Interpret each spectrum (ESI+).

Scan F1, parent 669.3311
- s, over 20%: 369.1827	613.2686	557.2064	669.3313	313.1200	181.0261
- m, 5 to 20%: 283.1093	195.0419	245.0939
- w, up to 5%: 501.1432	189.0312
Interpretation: Precursor loses C4H8 to 613.2686. Candidate ion formulas, none certain: C41H46N2NaO5+ (100% of fragment height). tR 9.6 min.

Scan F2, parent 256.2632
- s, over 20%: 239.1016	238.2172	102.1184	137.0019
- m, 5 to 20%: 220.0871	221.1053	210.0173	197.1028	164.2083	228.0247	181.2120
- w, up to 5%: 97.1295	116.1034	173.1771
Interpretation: Tentative composition C16H34NO+. This scan alone may not settle the call. Some main peaks are unassigned, so the spectrum may be mixed. tR 9.5 min.

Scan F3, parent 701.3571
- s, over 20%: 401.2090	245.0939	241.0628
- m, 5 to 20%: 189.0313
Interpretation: Tentative composition C35H59O10P2+. (p = 0.75). tR 9.6 min.
Annotated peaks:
189.0313 = C7H10O4P+
241.0628 = C11H14O4P+
245.0939 = C11H18O4P+
401.2090 = C20H34O6P+

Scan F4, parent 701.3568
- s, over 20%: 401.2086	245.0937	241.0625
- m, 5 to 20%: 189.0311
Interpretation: Tentative composition C35H59O10P2+. (p = 0.75). tR 9.2 min.
Annotated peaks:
189.0311 = C7H10O4P+
241.0625 = C11H14O4P+
245.0937 = C11H18O4P+
401.2086 = C20H34O6P+

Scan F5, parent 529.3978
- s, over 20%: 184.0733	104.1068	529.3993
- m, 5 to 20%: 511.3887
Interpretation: Precursor loses H2O to 511.3887. Small ions: 104.1068 C5H14NO+. Candidate ion formulas, none certain: C25H58N2O7P+ (100% of fragment height). tR 7.9 min.

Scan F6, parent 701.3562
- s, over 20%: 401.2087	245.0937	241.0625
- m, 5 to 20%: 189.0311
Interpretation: Tentative composition C35H59O10P2+. (p = 0.75). tR 8.8 min.
Annotated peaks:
189.0311 = C7H10O4P+
241.0625 = C11H14O4P+
245.0937 = C11H18O4P+
401.2087 = C20H34O6P+

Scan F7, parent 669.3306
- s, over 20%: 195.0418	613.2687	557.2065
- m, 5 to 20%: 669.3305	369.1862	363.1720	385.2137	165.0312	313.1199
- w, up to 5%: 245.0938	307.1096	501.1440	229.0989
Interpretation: Precursor loses C4H8 to 613.2687. Candidate ion formulas, none certain: C41H46N2NaO5+ (100% of fragment height). tR 9.3 min.

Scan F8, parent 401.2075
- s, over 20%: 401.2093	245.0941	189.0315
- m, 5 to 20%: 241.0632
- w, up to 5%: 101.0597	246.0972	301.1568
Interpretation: Small ions: 101.0597 C5H9O2+. Candidate ion formulas, none certain: C25H30NaO3+ (89% of fragment height). tR 8.5 min.

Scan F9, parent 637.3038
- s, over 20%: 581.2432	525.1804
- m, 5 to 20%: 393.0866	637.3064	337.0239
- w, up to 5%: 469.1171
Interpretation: Tentative composition C33H51O8P2+. Another ion of the same compound would help confirm this. (p = 0.71). tR 7.9 min.
Annotated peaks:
337.0239 = C11H15O8P2+
393.0866 = C15H23O8P2+
469.1171 = C21H27O8P2+
525.1804 = C25H35O8P2+
581.2432 = C29H43O8P2+ (C4H8 lost)
637.3064 = C33H51O8P2+ precursor

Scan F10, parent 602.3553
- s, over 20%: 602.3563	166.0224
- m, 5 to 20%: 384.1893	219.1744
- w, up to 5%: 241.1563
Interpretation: [M+Na]+ of C34H49N3O5, probably Cn1c(=O)n(Cc2cc(C(C)(C)C)c(O)c(C(C)(C)C)c2)c(=O)n(Cc2cc(C(C)(C)C)c(O)c(C(C)(C)C)c2)c1=O. Likely class: Benzene and substituted derivatives. (p = 0.77). tR 9.2 min.
Annotated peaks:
166.0224 = C4H5N3NaO3+
219.1744 = C15H23O+ from *Cc1cc(C(C)(C)C)c(O)c(C(C)(C)C)c1
241.1563 = C15H22NaO+
384.1893 = C19H27N3NaO4+
602.3563 = C34H49N3NaO5+ precursor
Ranked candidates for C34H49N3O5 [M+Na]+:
Cn1c(=O)n(Cc2cc(C(C)(C)C)c(O)c(C(C)(C)C)c2)c(=O)n(Cc2cc(C(C)(C)C)c(O)c(C(C)(C)C)c2)c1=O, p=77%
other, p=23%

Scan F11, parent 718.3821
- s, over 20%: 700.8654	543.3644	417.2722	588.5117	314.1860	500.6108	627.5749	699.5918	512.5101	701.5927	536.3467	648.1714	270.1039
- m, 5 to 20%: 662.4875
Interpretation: Tentative composition C35H62NO10P2+. Another ion of the same compound would help confirm this. Some main peaks are unassigned, so the spectrum may be mixed. tR 8.5 min.

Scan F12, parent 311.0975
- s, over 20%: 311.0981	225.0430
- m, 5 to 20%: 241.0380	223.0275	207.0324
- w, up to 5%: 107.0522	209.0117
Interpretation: Likely siloxane background ion. (p = 0.95). tR 8.4 min.

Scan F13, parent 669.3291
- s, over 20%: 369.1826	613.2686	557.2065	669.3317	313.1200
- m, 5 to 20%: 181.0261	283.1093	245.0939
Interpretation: Precursor loses C4H8 to 613.2686. Candidate ion formulas, none certain: C41H46N2NaO5+ (100% of fragment height). tR 8.9 min.

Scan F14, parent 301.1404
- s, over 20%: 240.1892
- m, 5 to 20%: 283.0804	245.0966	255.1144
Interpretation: The ion is C16H22NaO4+. Another ion of the same compound would help confirm this. tR 9.7 min.

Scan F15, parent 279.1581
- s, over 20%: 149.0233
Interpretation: [M+H]+ of C16H22O4; a weak lead is Dibutyl phthalate, CCCCOC(=O)c1ccccc1C(=O)OCCCC or something close to it. Likely class: Benzene and substituted derivatives. (p = 0.52). tR 8.7 min.
Annotated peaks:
149.0233 = C8H5O3+
Ranked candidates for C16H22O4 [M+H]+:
Dibutyl phthalate, CCCCOC(=O)c1ccccc1C(=O)OCCCC, p=52%
Diisobutyl phthalate, CC(C)COC(=O)c1ccccc1C(=O)OCC(C)C, p=7%
MEHP, CCCCC(CC)COC(=O)c1ccccc1C(=O)O, p=5%
other, p=36%

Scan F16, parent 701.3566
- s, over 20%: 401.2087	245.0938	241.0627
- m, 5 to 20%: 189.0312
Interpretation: Tentative composition C35H59O10P2+. (p = 0.75). tR 8.5 min.
Annotated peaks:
189.0312 = C7H10O4P+
241.0627 = C11H14O4P+
245.0938 = C11H18O4P+
401.2087 = C20H34O6P+

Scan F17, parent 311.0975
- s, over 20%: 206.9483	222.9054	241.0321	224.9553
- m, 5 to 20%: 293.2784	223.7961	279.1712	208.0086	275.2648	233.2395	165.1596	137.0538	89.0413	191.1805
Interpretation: Likely siloxane background ion. This scan alone may not settle the call. (p = 0.93). tR 8.4 min.

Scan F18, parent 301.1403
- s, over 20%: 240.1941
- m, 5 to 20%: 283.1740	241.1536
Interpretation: The ion is C16H22NaO4+. Another ion of the same compound would help confirm this. tR 9.3 min.

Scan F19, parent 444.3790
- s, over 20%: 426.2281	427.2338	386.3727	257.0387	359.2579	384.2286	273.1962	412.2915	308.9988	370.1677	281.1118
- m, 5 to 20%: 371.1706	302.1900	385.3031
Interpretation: Tentative composition C24H50N3O4+. This scan alone may not settle the call. Some main peaks are unassigned, so the spectrum may be mixed. tR 9.7 min.

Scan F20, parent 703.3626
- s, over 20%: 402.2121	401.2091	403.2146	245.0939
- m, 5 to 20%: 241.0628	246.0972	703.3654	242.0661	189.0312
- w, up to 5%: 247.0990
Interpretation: Tentative composition C35H59O10P2+. What was isolated is the M+2 isotope of that ion. (p = 0.71). tR 8.5 min.

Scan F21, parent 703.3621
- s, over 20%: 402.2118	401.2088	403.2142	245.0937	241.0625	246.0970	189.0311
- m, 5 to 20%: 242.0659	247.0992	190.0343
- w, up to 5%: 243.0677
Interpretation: Tentative composition C35H59O10P2+. What was isolated is the M+2 isotope of that ion. (p = 0.67). tR 8.6 min.

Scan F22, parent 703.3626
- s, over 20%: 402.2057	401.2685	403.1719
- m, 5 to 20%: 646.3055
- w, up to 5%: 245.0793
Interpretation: Tentative composition C35H59O10P2+. What was isolated is the M+2 isotope of that ion. tR 8.5 min.

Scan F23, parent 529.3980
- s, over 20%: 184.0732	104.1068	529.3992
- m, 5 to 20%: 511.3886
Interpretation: Precursor loses H2O to 511.3886. Candidate ion formulas, none certain: C32H53N2O4+ (89% of fragment height); C25H58N2O7P+ (100% of fragment height). The first would be C32H52N2O4 as [M+H]+. Under C32H53N2O4+: peaks explained: 511.3886 C32H51N2O3+, 104.1068 C5H14NO+. tR 8.0 min.

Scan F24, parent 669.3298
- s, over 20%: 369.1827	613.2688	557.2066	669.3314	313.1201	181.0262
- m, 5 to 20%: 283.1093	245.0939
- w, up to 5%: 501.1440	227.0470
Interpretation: Precursor loses C4H8 to 613.2688. Candidate ion formulas, none certain: C41H46N2NaO5+ (100% of fragment height). tR 8.7 min.

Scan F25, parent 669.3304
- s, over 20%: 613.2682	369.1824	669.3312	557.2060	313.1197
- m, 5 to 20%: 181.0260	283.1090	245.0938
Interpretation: Precursor loses C4H8 to 613.2682. Candidate ion formulas, none certain: C41H46N2NaO5+ (100% of fragment height). tR 8.4 min.

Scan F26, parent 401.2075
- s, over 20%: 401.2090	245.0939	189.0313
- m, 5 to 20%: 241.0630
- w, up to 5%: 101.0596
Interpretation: Candidate ion formulas, none certain: C20H34O6P+ (100% of fragment height). Under C20H34O6P+: fragments: 245.0939 C11H18O4P+, 241.0630 C11H14O4P+, 189.0313 C7H10O4P+, 101.0596 C5H9O2+. tR 8.7 min.

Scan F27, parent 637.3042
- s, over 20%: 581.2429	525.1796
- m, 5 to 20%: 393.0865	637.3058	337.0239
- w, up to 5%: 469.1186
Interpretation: Tentative composition C33H51O8P2+. Another ion of the same compound would help confirm this. (p = 0.68). tR 8.1 min.
Annotated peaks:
337.0239 = C11H15O8P2+
393.0865 = C15H23O8P2+
469.1186 = C21H27O8P2+
525.1796 = C25H35O8P2+
581.2429 = C29H43O8P2+ (C4H8 lost)
637.3058 = C33H51O8P2+ precursor

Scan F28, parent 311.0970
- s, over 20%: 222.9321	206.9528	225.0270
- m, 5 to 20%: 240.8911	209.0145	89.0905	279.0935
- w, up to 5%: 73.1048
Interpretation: Likely siloxane background ion. This scan alone may not settle the call. (p = 0.93). tR 8.2 min.

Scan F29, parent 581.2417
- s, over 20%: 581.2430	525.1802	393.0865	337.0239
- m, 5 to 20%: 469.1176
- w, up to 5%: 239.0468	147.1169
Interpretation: Precursor loses C4H8 to 525.1802. Small ions: 147.1169 C11H15+. tR 8.1 min.

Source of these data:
Organism or sample type: Homo sapiens
MS platform: LTQ Velos ETD
Preparation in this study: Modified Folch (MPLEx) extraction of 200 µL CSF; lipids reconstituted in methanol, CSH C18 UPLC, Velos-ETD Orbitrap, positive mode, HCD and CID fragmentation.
Method: lipidomics LC-MS/MS positive mode
Clinical group: undiagnosed disease patient or family member
Material: cerebrospinal fluid
Data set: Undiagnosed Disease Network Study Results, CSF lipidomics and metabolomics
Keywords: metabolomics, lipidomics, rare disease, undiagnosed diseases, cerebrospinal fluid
